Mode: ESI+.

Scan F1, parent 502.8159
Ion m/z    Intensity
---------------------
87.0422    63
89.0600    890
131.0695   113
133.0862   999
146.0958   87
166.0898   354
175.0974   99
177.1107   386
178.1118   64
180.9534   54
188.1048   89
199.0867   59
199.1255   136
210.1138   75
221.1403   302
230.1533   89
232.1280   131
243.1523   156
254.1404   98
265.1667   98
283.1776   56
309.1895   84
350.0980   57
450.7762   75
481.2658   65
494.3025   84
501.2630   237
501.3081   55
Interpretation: Small ions: 146.0958 C10H12N+, 89.0600 C4H9O2+. Retention time: 3.4 min.

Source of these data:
Source: Homo sapiens
MS platform: maXis impact HD
Preparation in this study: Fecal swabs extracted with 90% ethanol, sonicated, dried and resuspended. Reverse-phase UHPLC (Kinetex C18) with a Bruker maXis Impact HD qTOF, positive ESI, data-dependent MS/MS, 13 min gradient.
Material: stool (fecal swab)
Extract: 90% ethanol-water
Method: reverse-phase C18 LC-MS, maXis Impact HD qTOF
Study: American Gut Phase 1 - Metabolomics
MassIVE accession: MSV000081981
